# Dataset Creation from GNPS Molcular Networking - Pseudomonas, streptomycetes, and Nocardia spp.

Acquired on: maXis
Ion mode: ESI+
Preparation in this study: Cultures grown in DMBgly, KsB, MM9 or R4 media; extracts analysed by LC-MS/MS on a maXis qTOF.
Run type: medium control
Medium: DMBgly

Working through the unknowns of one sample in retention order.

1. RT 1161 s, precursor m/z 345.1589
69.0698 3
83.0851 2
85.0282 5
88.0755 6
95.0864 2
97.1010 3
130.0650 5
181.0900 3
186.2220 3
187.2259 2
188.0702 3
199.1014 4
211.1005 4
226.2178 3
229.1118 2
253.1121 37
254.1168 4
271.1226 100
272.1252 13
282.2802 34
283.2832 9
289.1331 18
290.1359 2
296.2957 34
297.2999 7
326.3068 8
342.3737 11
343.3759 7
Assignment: Fragments with one fitting formula: 88.0755 C4H10NO+, 85.0282 C4H5O2+. Formula: undetermined. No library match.

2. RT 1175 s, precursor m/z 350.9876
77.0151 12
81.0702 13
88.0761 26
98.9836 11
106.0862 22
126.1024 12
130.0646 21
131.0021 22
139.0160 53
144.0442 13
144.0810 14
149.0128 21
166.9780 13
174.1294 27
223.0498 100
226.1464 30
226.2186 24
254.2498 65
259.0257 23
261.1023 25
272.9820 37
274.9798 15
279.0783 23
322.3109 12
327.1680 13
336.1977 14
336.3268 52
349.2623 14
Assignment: Fragments with one fitting formula: 144.0810 C10H10N+, 126.1024 C6H12N3+, 106.0862 C4H12NO2+, 88.0761 C4H10NO+, 81.0702 C6H9+. Formula: undetermined. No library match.

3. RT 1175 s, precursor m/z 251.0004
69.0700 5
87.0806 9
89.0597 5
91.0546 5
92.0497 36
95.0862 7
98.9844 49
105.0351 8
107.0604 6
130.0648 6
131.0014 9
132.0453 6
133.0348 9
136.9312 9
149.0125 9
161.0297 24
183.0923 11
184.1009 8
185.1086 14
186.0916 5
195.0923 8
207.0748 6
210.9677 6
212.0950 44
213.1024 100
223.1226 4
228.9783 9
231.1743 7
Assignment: Formula: undetermined. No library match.

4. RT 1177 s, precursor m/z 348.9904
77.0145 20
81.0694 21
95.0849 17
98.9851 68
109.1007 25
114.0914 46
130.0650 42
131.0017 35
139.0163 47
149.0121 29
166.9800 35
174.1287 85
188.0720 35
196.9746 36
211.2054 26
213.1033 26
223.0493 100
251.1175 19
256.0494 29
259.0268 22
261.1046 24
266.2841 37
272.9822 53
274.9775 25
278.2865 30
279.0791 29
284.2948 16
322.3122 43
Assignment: Fragments with one fitting formula: 130.0650 C9H8N+, 114.0914 C6H12NO+, 109.1007 C8H13+, 81.0694 C6H9+. Often a marker: 130.0650 (indole methylene); isomers are possible. Formula: undetermined. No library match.

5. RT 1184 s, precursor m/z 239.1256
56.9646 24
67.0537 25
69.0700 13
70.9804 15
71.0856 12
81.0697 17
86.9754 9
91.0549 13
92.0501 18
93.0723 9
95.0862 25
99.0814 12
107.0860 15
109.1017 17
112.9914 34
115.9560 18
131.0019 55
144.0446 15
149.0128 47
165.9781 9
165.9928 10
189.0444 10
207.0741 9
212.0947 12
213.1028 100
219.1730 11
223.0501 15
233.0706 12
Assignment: Best ion formula, uncertain: C11H20NaO4+. This spectrum alone may not be enough to confirm it. Some main peaks are unassigned, so the spectrum may be mixed.

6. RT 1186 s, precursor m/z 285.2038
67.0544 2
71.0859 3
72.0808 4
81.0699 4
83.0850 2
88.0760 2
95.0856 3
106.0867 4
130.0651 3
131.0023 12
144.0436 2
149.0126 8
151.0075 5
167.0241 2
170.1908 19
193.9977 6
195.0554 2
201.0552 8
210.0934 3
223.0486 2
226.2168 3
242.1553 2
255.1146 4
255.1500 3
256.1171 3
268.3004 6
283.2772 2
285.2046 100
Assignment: Fragments with one fitting formula: 106.0867 C4H12NO2+, 81.0699 C6H9+, 72.0808 C4H10N+, 71.0859 C5H11+, 67.0544 C5H7+. Formula: undetermined. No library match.

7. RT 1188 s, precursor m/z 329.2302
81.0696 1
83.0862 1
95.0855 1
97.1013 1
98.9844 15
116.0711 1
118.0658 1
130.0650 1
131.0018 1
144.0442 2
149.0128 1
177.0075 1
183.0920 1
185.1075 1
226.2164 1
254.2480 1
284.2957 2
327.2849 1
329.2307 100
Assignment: Fragments with one fitting formula: 118.0658 C8H8N+, 95.0855 C7H11+. Formula: undetermined. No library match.

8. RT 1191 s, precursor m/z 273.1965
69.0703 3 C5H9+
71.0860 8 C5H11+
72.0437 3 C3H6NO+
111.0821 3
116.0503 3 C8H6N+
118.0661 4 C8H8N+
130.0654 4 C9H8N+
131.0022 3
134.0603 3 C8H8NO+
143.0606 23 C9H7N2+
144.0447 6 C9H6NO+
144.0684 40 C9H8N2+•
146.0602 4 C9H8NO+
149.0117 5
157.0754 3 C10H9N2+
158.0855 5
161.0715 45 C9H9N2O+
162.0739 4
171.0937 3
199.1239 3 C13H15N2+ (C4H10O lost)
210.9667 3
213.1385 7 C14H17N2+ (C3H8O lost)
255.1866 4 C17H23N2+ (H2O lost)
269.0096 3
270.3170 22
271.0880 4
271.3194 15
273.1970 100 precursor
Assignment: Best ion formula, uncertain: C17H25N2O+.

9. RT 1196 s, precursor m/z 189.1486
55.0549 9 C4H7+
56.9644 14
68.0488 5
70.9818 5
73.0649 100 C4H9O+
75.0718 4
79.0529 5
80.0512 4
81.0700 9 C6H9+
82.9800 7
83.0859 7 C6H11+
97.1008 9 C7H13+ (C3H8O3 lost)
98.0970 13
98.9766 8
100.9907 5
109.1010 7 C8H13+ (C2H8O3 lost)
110.0088 10
115.0232 5
118.0654 9
128.0203 8
131.0011 15
133.0350 12
141.0225 4
146.0599 10
146.9730 8
149.0134 8
164.9866 5
174.0920 5
Assignment: Ion C10H21O3+, likely [M+H]+ of C10H20O3; structure open.

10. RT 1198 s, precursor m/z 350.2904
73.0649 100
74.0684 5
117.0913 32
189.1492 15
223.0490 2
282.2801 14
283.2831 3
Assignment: Candidate ion formulas, none certain: C18H40NO5+ 0.82. If right, neutral C18H36O5, [M+NH4]+. Assuming C18H40NO5+: main product ions: 189.1492 C10H21O3+, 117.0913 C6H13O2+, 73.0649 C4H9O+. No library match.

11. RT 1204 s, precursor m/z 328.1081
155.0607 18 C10H7N2+
183.0557 100 C11H7N2O+
184.0590 14
201.0664 25 C11H9N2O2+
202.0694 3
211.0508 36 C12H7N2O2+
212.0541 5
213.0488 8
229.0614 59
230.0648 9
308.2957 2
328.1094 3 precursor
Assignment: [M+H]+ of C20H13N3O2; a weak lead is O=C(c1c[nH]c2ccccc12)c1nccc2c1[nH]c1ccc(O)cc12 or something close to it.
Structure candidates for C20H13N3O2 [M+H]+, most likely first: O=C(c1c[nH]c2ccccc12)c1nccc2c1[nH]c1ccc(O)cc12: 24% | O=C(c1c[nH]c2ccccc12)c1nc(O)cc2c1[nH]c1ccccc12 (in silico): 5% | O=C(c1c[nH]c2ccccc12)c1nccc2c1[nH]c1c(O)cccc12 (in silico): 3% | other: 68%

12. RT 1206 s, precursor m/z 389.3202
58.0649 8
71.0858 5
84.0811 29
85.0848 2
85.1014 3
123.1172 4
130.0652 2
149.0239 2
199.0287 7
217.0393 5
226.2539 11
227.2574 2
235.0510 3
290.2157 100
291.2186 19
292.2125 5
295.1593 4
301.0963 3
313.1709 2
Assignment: Fragments with one fitting formula: 84.0811 C5H10N+, 71.0858 C5H11+, 58.0649 C3H8N+. Often a marker: 84.0811 (lysine or pipecolate immonium); isomers are possible. Formula: undetermined. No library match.

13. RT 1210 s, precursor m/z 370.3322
74.0603 8 C3H8NO+
81.0704 5 C6H9+
88.0757 11 C4H10NO+
95.0860 4 C7H11+
122.0815 10 C4H12NO3+
172.0764 6
185.0714 10
212.0586 7
213.0660 5
227.0820 37
228.0847 5
254.2489 9 C16H32NO+
255.0772 41
256.0790 5
279.1813 11
297.1926 9
308.2961 56 C20H38NO+ (C2H6O2 lost)
309.2993 17
310.0982 17
310.1639 4
322.3113 100 C21H40NO+ (CH4O2 lost)
323.3152 21
326.0940 13
352.3225 24 C22H42NO2+ (H2O lost)
353.3266 6
367.2462 4
368.2494 5
370.3330 78 precursor
Assignment: [M+H]+ of C22H43NO3; a weak lead is N,N-bis(2-hydroxyethyl)octadeca-9,12-dien-1-amine oxide, CCCCCC=CCC=CCCCCCCCC[N+]([O-])(CCO)CCO or something close to it.
Structure candidates for C22H43NO3 [M+H]+, most likely first: N,N-bis(2-hydroxyethyl)octadeca-9,12-dien-1-amine oxide, CCCCCC=CCC=CCCCCCCCC[N+]([O-])(CCO)CCO: 54% | other: 46%

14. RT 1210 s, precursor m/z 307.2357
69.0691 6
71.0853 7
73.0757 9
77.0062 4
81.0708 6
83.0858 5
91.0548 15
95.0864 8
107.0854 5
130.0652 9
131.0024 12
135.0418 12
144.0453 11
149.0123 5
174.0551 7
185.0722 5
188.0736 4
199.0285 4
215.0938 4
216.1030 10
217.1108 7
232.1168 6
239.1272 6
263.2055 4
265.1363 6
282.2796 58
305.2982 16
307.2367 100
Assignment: Ion formula C16H32N2NaO2+; adduct and structure open. Another ion of the same compound would help confirm this.

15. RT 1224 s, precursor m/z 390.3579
71.0865 2
74.0602 3
86.0601 5 C4H8NO+
88.0763 5 C4H10NO+
104.0706 3
149.0232 4
162.1142 2
166.1073 4 C6H16NO4+
201.1604 2
226.2172 8
266.2856 2
284.2950 3
288.1977 2
298.3113 74 C19H40NO+ (C3H8O3 lost)
299.3148 14
310.3106 3 C20H40NO+ (C2H8O3 lost)
325.0851 8
326.0912 3
328.3233 2
330.1351 4
342.3376 24 C21H44NO2+ (CH4O2 lost)
343.3415 5
372.3480 6 C22H46NO3+ (H2O lost)
373.3522 2
388.2775 2
390.3593 100 precursor
Assignment: Ion C22H48NO4+, likely [M+H]+ of C22H47NO4; structure open.
Structure candidates for C22H47NO4 [M+H]+, most likely first: CCCCCCCCCCCCCCCC[N+]([O-])(CCO)CCOCCO (in silico): 7% | 2-[hexadecyl-[2-(hydroxymethoxy)ethyl]amino]ethoxymethanol, CCCCCCCCCCCCCCCCN(CCOCO)CCOCO: 4% | other: 89%
